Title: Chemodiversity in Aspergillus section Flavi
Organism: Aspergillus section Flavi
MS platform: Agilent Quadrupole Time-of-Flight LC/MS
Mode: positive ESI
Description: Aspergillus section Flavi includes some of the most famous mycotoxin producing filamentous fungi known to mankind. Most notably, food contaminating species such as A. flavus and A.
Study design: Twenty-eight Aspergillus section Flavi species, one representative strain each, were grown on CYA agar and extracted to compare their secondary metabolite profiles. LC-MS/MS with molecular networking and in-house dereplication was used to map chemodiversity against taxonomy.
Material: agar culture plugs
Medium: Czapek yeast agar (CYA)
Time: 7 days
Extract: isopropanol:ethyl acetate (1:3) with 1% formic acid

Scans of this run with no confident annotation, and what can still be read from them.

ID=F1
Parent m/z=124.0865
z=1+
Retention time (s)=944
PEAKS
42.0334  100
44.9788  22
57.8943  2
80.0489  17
Ion C6H10N3+, likely [M+H]+ of C6H9N3; structure open. Estimated probability 0.78.
Candidates for C6H9N3 [M+H]+, with the chance of each: benzene-1,3,5-triamine, Nc1cc(N)cc(N)c1 (0.34); benzene-1,2,4-triamine, Nc1ccc(N)c(N)c1 (0.07); not listed (0.59)
Assigned peaks: 80.0489 = C5H6N+ loss of CH4N2; 42.0334 = C2H4N+ loss of C4H6N2

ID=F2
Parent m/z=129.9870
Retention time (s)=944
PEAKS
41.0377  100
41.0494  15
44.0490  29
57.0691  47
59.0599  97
No confident match or formula.

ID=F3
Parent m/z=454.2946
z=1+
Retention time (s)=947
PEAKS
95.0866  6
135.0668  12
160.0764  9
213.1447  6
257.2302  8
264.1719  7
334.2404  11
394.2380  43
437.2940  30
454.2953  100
Best ion formula, uncertain: C28H40NO4+. This scan alone may not settle the call.

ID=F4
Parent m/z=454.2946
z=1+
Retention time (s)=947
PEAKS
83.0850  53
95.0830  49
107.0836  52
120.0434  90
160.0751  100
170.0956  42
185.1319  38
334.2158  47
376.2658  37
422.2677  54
Best ion formula, uncertain: C28H40NO4+. Estimated probability 0.73.
Assigned peaks: 422.2677 = C27H36NO3+ loss of CH4O; 334.2158 = C23H28NO+; 185.1319 = C14H17+; 170.0956 = C12H12N+; 160.0751 = C10H10NO+; 120.0434 = C7H6NO+; 83.0850 = C6H11+

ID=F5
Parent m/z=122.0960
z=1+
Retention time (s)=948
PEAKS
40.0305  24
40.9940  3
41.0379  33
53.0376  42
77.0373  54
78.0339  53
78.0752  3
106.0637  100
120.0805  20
Ion C8H12N+, likely [M+H]+ of C8H11N; structure open.

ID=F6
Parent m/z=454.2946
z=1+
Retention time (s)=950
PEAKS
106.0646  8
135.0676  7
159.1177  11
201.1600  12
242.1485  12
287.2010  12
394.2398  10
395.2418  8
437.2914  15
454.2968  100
Best ion formula, uncertain: C28H40NO4+.

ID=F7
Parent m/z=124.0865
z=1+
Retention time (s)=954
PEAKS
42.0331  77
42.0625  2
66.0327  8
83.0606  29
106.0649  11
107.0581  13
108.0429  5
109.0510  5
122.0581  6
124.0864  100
Ion formula C6H10N3+; adduct and structure open. This scan alone may not settle the call. Estimated probability 0.96.
Assigned peaks: 124.0864 = C6H10N3+ precursor; 83.0606 = C4H7N2+ loss of C2H3N; 66.0327 = C4H4N+ loss of C2H6N2; 42.0331 = C2H4N+ loss of C4H6N2

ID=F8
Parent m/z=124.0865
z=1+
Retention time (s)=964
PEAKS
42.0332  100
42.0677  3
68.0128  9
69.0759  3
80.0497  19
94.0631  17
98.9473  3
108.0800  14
Ion C6H10N3+, likely [M+H]+ of C6H9N3; structure open. This scan alone may not settle the call. Estimated probability 0.93.
Candidates for C6H9N3 [M+H]+, with the chance of each: 2,4,6-trimethyl-1,3,5-triazine, Cc1nc(C)nc(C)n1 (0.14); Cyanomethine, Cc1cc(N)nc(C)n1 (0.08); 2,5-dimethylpyrimidin-4-amine, Cc1ncc(C)c(N)n1 (0.03); not listed (0.75)
Assigned peaks: 80.0497 = C5H6N+ loss of CH4N2; 42.0332 = C2H4N+ loss of C4H6N2

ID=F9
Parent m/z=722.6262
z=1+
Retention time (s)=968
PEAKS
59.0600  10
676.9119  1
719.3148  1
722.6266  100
Ion formula C42H85NNaO6+; adduct and structure open. Another ion of the same compound would help confirm this.

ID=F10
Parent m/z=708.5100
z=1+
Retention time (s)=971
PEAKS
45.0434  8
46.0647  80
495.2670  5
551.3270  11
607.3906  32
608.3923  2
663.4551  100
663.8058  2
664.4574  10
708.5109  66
Tentative formulas, best first: C44H71NO4P+ (66% of fragment height). Small ions: 46.0647 C2H8N+.

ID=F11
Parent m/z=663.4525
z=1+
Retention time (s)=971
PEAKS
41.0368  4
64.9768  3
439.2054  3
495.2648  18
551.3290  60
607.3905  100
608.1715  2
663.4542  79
[M+H]+ of C42H63O4P, probably Tris(2,4-di-tert-butylphenyl)phosphate, CC(C)(C)c1ccc(OP(=O)(Oc2ccc(C(C)(C)C)cc2C(C)(C)C)Oc2ccc(C(C)(C)C)cc2C(C)(C)C)c(C(C)(C)C)c1. Likely class: Organic phosphoric acids and derivatives. Estimated probability 0.77.
Candidates for C42H63O4P [M+H]+, with the chance of each: Tris(2,4-di-tert-butylphenyl)phosphate, CC(C)(C)c1ccc(OP(=O)(Oc2ccc(C(C)(C)C)cc2C(C)(C)C)Oc2ccc(C(C)(C)C)cc2C(C)(C)C)c(C(C)(C)C)c1 (0.77); not listed (0.23)
Assigned peaks: 663.4542 = C42H64O4P+ precursor; 607.3905 = C38H56O4P+ loss of C4H8; 551.3290 = C34H48O4P+; 495.2648 = C30H40O4P+

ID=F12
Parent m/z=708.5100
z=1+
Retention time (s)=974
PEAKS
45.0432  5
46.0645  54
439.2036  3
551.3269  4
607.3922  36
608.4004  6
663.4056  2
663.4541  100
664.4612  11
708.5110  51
Tentative formulas, best first: C44H71NO4P+ (80% of fragment height). Precursor loses C2H7N to 663.4541. Small ions: 46.0645 C2H8N+.

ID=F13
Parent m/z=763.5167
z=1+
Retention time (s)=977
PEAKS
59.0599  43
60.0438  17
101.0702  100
Small ions: 101.0702 C4H9N2O+, 60.0438 C2H6NO+, 59.0599 C2H7N2+.

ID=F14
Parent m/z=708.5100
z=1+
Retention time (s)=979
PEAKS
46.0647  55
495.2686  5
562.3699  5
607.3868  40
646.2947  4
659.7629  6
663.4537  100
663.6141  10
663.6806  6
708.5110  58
Precursor loses C2H7N to 663.4537. Small ions: 46.0647 C2H8N+.

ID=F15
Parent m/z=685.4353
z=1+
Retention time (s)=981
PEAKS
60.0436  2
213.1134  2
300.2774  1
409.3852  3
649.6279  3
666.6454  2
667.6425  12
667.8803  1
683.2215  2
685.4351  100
Ion formula C42H63NaO4P+; adduct and structure open. Another ion of the same compound would help confirm this.

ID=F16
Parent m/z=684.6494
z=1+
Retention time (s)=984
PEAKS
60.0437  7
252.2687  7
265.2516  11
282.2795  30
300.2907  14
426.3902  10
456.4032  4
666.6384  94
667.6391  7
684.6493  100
A weak lead: Cer 42:0;O4, C42H85NO5, [M+H]+. Estimated probability 0.55.
Assigned peaks: 684.6493 = C42H86NO5+ precursor; 666.6384 = C42H84NO4+ loss of H2O; 456.4032 = C27H54NO4+; 300.2907 = C18H38NO2+; 282.2795 = C18H36NO+; 265.2516 = C18H33O+; 252.2687 = C17H34N+; 60.0437 = C2H6NO+

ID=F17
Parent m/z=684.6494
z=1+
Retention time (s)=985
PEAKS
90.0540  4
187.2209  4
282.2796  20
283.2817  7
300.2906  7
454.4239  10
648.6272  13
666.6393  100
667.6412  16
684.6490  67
A weak lead: Cer 42:0;O4, C42H85NO5, [M+H]+. Estimated probability 0.55.
Assigned peaks: 684.6490 = C42H86NO5+ precursor; 666.6393 = C42H84NO4+ loss of H2O; 648.6272 = C42H82NO3+ loss of 2 H2O; 454.4239 = C28H56NO3+; 300.2906 = C18H38NO2+; 282.2796 = C18H36NO+

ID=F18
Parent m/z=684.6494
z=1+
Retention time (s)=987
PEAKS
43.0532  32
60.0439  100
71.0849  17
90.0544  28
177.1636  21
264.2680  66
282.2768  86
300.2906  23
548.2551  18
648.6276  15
Ion C42H86NO5+, likely [M+H]+ of C42H85NO5; structure open. Likely class: Sphingolipids. Estimated probability 0.85.
Assigned peaks: 648.6276 = C42H82NO3+ loss of 2 H2O; 300.2906 = C18H38NO2+; 264.2680 = C18H34N+; 177.1636 = C13H21+; 90.0544 = C3H8NO2+; 71.0849 = C5H11+; 60.0439 = C2H6NO+; 43.0532 = C3H7+

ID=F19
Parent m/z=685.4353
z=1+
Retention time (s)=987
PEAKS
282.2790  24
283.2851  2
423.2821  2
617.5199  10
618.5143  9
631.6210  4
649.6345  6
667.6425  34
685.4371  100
Best ion formula, uncertain: C42H63NaO4P+. Another ion of the same compound would help confirm this.

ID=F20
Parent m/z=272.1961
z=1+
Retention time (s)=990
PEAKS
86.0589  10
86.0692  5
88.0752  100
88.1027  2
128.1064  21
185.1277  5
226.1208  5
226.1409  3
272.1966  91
Tentative formulas, best first: C13H26N3O3+ (61% of fragment height). If right, neutral C13H25N3O3, [M+H]+. Under C13H26N3O3+: fragments: 185.1277 C9H17N2O2+, 128.1064 C7H14NO+, 88.0752 C4H10NO+, 86.0589 C4H8NO+.

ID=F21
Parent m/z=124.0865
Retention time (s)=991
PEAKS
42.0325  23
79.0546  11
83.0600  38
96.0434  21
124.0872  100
Ion formula C6H10N3+; adduct and structure open.

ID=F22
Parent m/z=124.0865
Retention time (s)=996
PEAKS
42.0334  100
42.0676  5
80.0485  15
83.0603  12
Ion C6H10N3+, likely [M+H]+ of C6H9N3; structure open. Estimated probability 0.83.
Candidates for C6H9N3 [M+H]+, with the chance of each: 2,4,6-trimethyl-1,3,5-triazine, Cc1nc(C)nc(C)n1 (0.23); not listed (0.77)
Assigned peaks: 83.0603 = C4H7N2+ loss of C2H3N; 80.0485 = C5H6N+ loss of CH4N2; 42.0334 = C2H4N+ loss of C4H6N2

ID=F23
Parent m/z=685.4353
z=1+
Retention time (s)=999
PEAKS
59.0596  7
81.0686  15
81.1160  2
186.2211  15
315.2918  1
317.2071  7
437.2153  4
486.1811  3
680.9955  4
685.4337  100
Best ion formula, uncertain: C42H63NaO4P+. Another ion of the same compound would help confirm this.

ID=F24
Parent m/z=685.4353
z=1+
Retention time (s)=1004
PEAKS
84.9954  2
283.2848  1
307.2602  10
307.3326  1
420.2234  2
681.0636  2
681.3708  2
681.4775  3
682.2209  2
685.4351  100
Ion formula C42H63NaO4P+; adduct and structure open. Another ion of the same compound would help confirm this.

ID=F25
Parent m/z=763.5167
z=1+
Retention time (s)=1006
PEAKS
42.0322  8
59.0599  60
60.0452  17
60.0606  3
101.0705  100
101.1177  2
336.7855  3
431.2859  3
Small ions: 101.0705 C4H9N2O+, 59.0599 C2H7N2+.

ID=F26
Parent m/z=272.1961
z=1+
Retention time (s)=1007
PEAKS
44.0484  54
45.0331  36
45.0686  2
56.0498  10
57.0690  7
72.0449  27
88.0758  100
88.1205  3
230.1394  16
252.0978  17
Best ion formula, uncertain: C13H26N3O3+. This scan alone may not settle the call. Estimated probability 0.69.
Assigned peaks: 88.0758 = C4H10NO+; 72.0449 = C3H6NO+; 57.0690 = C4H9+; 56.0498 = C3H6N+; 45.0331 = C2H5O+; 44.0484 = C2H6N+

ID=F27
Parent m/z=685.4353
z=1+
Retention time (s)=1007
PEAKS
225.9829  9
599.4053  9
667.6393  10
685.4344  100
Ion formula C42H63NaO4P+; adduct and structure open. Another ion of the same compound would help confirm this.

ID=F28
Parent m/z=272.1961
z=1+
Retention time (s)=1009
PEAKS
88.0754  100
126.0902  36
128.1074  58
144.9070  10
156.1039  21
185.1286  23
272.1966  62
Best ion formula, uncertain: C13H26N3O3+. This scan alone may not settle the call. Estimated probability 0.69.
Assigned peaks: 272.1966 = C13H26N3O3+ precursor; 185.1286 = C9H17N2O2+ loss of C4H9NO; 128.1074 = C7H14NO+; 126.0902 = C7H12NO+; 88.0754 = C4H10NO+

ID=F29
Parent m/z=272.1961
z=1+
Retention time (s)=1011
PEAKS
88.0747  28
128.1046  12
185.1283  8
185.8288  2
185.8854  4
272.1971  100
Best ion formula, uncertain: C13H26N3O3+. This scan alone may not settle the call. Estimated probability 0.69.
Assigned peaks: 272.1971 = C13H26N3O3+ precursor; 185.1283 = C9H17N2O2+ loss of C4H9NO; 88.0747 = C4H10NO+

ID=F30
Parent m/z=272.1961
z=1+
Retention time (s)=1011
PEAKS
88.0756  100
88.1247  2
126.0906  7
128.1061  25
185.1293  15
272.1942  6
Best ion formula, uncertain: C13H26N3O3+. This scan alone may not settle the call. Estimated probability 0.69.
Assigned peaks: 272.1942 = C13H26N3O3+ precursor; 128.1061 = C7H14NO+; 126.0906 = C7H12NO+; 88.0756 = C4H10NO+

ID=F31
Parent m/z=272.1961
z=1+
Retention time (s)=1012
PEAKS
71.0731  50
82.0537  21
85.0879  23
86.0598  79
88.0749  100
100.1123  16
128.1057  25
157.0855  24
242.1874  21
Best ion formula, uncertain: C13H26N3O3+. This scan alone may not settle the call. Estimated probability 0.69.
Assigned peaks: 157.0855 = C8H13O3+; 100.1123 = C6H14N+; 88.0749 = C4H10NO+; 86.0598 = C4H8NO+

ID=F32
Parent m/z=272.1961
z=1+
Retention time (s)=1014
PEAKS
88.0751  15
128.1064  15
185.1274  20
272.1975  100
Best ion formula, uncertain: C13H26N3O3+. This scan alone may not settle the call. Estimated probability 0.69.
Assigned peaks: 272.1975 = C13H26N3O3+ precursor; 185.1274 = C9H17N2O2+ loss of C4H9NO; 128.1064 = C7H14NO+; 88.0751 = C4H10NO+

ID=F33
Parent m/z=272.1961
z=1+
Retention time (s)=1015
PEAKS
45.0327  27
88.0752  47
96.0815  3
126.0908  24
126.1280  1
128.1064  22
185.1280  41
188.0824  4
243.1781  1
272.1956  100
Best ion formula, uncertain: C13H26N3O3+. This scan alone may not settle the call. Estimated probability 0.67.
Assigned peaks: 272.1956 = C13H26N3O3+ precursor; 185.1280 = C9H17N2O2+ loss of C4H9NO; 128.1064 = C7H14NO+; 126.0908 = C7H12NO+; 96.0815 = C6H10N+; 88.0752 = C4H10NO+; 45.0327 = C2H5O+

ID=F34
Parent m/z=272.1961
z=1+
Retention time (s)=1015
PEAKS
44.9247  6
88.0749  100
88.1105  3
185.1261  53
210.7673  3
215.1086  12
Best ion formula, uncertain: C13H26N3O3+. This scan alone may not settle the call. Estimated probability 0.69.
Assigned peaks: 88.0749 = C4H10NO+
